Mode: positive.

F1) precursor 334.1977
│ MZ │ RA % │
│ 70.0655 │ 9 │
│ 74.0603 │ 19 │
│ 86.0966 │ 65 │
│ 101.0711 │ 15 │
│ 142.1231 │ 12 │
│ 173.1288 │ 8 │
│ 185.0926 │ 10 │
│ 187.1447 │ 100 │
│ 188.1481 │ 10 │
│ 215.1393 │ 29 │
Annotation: Assigned ions: 215.1393 C10H19N2O3+, 187.1447 C9H19N2O2+, 142.1231 C8H16NO+, 101.0711 C4H9N2O+, 86.0966 C5H12N+, 74.0603 C3H8NO+. Tentatively Leu-Thr-Thr, CC(C)CC(N)C(=O)NC(C(=O)NC(C(=O)O)C(C)O)C(C)O or a related isomer (C14H27N3O6, [M+H]+). (p = 0.51). Retention 0.6 min.
Structure candidates for C14H27N3O6 [M+H]+, most likely first: Leu-Thr-Thr, CC(C)CC(N)C(=O)NC(C(=O)NC(C(=O)O)C(C)O)C(C)O 0.28; Ile-Thr-Thr, CCC(C)C(N)C(=O)NC(C(=O)NC(C(=O)O)C(C)O)C(C)O 0.08; other 0.64

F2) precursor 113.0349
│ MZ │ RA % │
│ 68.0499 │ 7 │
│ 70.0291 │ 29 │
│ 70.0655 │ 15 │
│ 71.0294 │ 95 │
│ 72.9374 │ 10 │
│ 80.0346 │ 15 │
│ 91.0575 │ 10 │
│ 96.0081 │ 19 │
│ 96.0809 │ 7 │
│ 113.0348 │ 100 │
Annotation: Losses from the precursor: NH3 to 96.0081, HNCO to 70.0291. Fragments: 96.0081 C4H2NO2+, 70.0291 C3H4NO+. The ion is C4H5N2O2+. Retention 0.6 min.

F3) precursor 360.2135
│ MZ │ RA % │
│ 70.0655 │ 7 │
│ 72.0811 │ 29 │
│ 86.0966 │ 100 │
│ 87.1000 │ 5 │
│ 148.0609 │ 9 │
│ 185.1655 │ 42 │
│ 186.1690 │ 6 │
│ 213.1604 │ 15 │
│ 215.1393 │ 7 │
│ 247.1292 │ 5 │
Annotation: Fragment formulas: 185.1655 C10H21N2O+, 86.0966 C5H12N+. Tentatively Leu-Val-Glu, CC(C)CC(N)C(=O)NC(C(=O)NC(CCC(=O)O)C(=O)O)C(C)C or a related isomer (C16H29N3O6, [M+H]+). Likely class: Polypeptides. (p = 0.50). Retention 0.7 min.
Structure candidates for C16H29N3O6 [M+H]+, most likely first: Leu-Val-Glu, CC(C)CC(N)C(=O)NC(C(=O)NC(CCC(=O)O)C(=O)O)C(C)C 0.08; Val-Leu-Glu, CC(C)CC(NC(=O)C(N)C(C)C)C(=O)NC(CCC(=O)O)C(=O)O 0.06; other 0.86

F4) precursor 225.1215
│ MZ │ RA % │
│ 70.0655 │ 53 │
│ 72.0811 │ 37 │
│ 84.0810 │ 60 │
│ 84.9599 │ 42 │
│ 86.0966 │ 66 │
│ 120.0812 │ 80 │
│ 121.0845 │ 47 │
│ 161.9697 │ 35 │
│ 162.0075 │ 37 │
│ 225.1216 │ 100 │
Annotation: The ion is C9H18N2NaO3+. Another ion of the same compound would help confirm this. Retention 0.7 min.

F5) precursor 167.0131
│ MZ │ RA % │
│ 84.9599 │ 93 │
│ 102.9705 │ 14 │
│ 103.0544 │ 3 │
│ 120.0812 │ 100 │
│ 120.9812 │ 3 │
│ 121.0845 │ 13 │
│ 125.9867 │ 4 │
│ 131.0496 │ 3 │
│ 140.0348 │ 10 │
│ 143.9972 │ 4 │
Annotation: Probably not a sample metabolite as such: calcium adduct ion, CaC5H7N2O2+. (p = 0.86). Retention 0.7 min.

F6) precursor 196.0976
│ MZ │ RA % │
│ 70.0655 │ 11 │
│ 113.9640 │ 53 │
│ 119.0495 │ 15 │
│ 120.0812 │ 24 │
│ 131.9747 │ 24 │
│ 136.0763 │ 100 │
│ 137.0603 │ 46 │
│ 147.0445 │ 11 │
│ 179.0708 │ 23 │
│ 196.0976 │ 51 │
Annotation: Losses from the precursor: NH3 to 179.0708, C2H4O2 to 136.0763. Peaks explained: 179.0708 C10H11O3+, 147.0445 C9H7O2+, 137.0603 C8H9O2+, 136.0763 C8H10NO+, 120.0812 C8H10N+, 119.0495 C8H7O+. Tentatively Tyrosine methyl ester, COC(=O)C(N)Cc1ccc(O)cc1 (C10H13NO3, [M+H]+). (p = 0.58). Retention 0.7 min.
Structure candidates for C10H13NO3 [M+H]+, most likely first: Tyrosine methyl ester, COC(=O)C(N)Cc1ccc(O)cc1 0.58; other 0.42

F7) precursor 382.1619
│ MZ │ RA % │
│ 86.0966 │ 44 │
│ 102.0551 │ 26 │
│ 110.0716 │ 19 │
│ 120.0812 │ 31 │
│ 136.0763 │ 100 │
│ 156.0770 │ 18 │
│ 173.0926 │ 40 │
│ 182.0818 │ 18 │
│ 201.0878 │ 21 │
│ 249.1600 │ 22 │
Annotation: Assigned ions: 136.0763 C8H10NO+, 86.0966 C5H12N+. Tentatively Ala-Glu-Tyr, CC(N)C(=O)NC(CCC(=O)O)C(=O)NC(Cc1ccc(O)cc1)C(=O)O or a related isomer (C17H23N3O7, [M+H]+). (p = 0.52). Retention 0.7 min.
Structure candidates for C17H23N3O7 [M+H]+, most likely first: Ala-Glu-Tyr, CC(N)C(=O)NC(CCC(=O)O)C(=O)NC(Cc1ccc(O)cc1)C(=O)O 0.11; other 0.89

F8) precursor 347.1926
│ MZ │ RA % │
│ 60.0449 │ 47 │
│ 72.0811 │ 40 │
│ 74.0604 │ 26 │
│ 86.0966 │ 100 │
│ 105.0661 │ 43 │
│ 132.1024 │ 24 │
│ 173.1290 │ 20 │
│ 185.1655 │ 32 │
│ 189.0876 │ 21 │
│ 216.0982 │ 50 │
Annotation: Fragments: 216.0982 C8H14N3O4+, 86.0966 C5H12N+, 60.0449 C2H6NO+. Tentatively Ser-Gln-Ile, CCC(C)C(NC(=O)C(CCC(N)=O)NC(=O)C(N)CO)C(=O)O or a related isomer (C14H26N4O6, [M+H]+). Likely class: Carboxylic acids and derivatives. (p = 0.51). Retention 0.8 min.
Structure candidates for C14H26N4O6 [M+H]+, most likely first: Ser-Gln-Ile, CCC(C)C(NC(=O)C(CCC(N)=O)NC(=O)C(N)CO)C(=O)O 0.13; Gln-Ser-Ile, CCC(C)C(NC(=O)C(CO)NC(=O)C(N)CCC(N)=O)C(=O)O 0.05; Ser-Gln-Leu, CC(C)CC(NC(=O)C(CCC(N)=O)NC(=O)C(N)CO)C(=O)O 0.04; Gln-Ser-Leu, CC(C)CC(NC(=O)C(CO)NC(=O)C(N)CCC(N)=O)C(=O)O 0.03; other 0.75

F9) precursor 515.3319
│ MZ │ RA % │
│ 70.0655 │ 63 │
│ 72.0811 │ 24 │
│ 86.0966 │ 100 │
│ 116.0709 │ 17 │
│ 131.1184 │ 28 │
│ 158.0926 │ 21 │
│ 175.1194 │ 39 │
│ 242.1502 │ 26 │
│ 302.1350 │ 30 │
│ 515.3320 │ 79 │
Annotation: Main product ions: 302.1350 C12H20N3O6+, 242.1502 C11H20N3O3+, 175.1194 C6H15N4O2+, 131.1184 C6H15N2O+, 86.0966 C5H12N+, 70.0655 C4H8N+. Likely formula C22H42N8O6 ([M+H]+, ion C22H43N8O6+). (p = 0.70). Retention 0.8 min.

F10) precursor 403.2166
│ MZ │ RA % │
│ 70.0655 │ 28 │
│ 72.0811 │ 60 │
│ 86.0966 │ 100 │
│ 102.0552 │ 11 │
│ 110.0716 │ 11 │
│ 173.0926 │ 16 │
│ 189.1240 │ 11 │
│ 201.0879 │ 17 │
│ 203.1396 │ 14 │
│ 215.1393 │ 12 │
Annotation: Low-mass fragments fit 173.0926 C7H13N2O3+, 110.0716 C5H8N3+, 102.0552 C4H8NO2+, 86.0966 C5H12N+, 72.0811 C4H10N+, 70.0655 C4H8N+. Commonly read as 86.0966 (leucine or isoleucine immonium), 70.0655 (proline immonium), though other structures fit. Retention 0.8 min.

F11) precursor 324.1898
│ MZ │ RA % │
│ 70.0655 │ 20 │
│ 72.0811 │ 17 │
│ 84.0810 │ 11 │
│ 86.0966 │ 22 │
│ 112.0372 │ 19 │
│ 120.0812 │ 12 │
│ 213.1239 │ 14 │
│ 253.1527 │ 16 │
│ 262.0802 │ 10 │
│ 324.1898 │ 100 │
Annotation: Likely formula C14H27N3O4 ([M+Na]+, ion C14H27N3NaO4+). Another ion of the same compound would help confirm this. (p = 0.86). Retention 0.8 min.

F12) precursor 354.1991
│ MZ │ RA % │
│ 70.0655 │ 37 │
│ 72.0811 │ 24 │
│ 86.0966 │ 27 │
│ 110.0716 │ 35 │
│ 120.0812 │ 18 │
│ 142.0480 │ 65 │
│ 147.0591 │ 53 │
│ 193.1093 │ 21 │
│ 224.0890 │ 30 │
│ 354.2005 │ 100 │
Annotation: Likely formula C15H29N3O5 ([M+Na]+, ion C15H29N3NaO5+). (p = 0.83). Retention 0.8 min.

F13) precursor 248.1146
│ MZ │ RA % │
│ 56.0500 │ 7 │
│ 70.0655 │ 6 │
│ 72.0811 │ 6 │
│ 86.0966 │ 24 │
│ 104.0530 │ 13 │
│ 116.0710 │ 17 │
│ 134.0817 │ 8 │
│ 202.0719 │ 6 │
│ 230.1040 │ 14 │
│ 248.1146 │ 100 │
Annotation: Losses from the precursor: H2O to 230.1040, C2H6O to 202.0719. Main product ions: 230.1040 C11H12N5O+, 116.0710 C5H10NO2+, 70.0655 C4H8N+, 56.0500 C3H6N+. Likely formula C11H13N5O2 ([M+H]+, ion C11H14N5O2+). (p = 0.72). Retention 0.9 min.

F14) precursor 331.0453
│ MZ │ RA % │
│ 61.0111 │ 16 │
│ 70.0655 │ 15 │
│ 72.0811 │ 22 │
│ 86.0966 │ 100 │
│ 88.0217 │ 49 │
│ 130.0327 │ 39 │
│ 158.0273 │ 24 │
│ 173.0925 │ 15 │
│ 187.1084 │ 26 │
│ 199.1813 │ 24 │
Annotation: Tentatively CSCSCC(NC(C)=O)C(=O)NCCS(=O)(=O)O (C9H18N2O5S3, [M+H]+). (p = 0.50). Retention 1.0 min.
Structure candidates for C9H18N2O5S3 [M+H]+, most likely first: CSCSCC(NC(C)=O)C(=O)NCCS(=O)(=O)O 0.50; other 0.50

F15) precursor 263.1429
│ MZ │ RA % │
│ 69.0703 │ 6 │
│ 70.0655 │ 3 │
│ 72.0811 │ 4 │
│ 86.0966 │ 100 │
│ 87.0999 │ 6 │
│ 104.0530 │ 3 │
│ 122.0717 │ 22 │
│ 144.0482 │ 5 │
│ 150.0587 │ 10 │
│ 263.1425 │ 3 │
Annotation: Fragment formulas: 150.0587 C5H12NO2S+, 144.0482 C6H10NOS+, 86.0966 C5H12N+, 69.0703 C5H9+. Likely Leu-met, CSCCC(NC(=O)C(N)CC(C)C)C(=O)O or a close isomer (C11H22N2O3S, [M+H]+). (p = 0.79). Retention 1.1 min.
Structure candidates for C11H22N2O3S [M+H]+, most likely first: Leu-met, CSCCC(NC(=O)C(N)CC(C)C)C(=O)O 0.43; H-Ile-Met-OH, CCC(C)C(N)C(=O)NC(CCSC)C(=O)O 0.08; other 0.49

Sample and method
Organism or sample type: Mus musculus
Acquired on: Q-Exactive
Material: feces
Project: assorted dataset
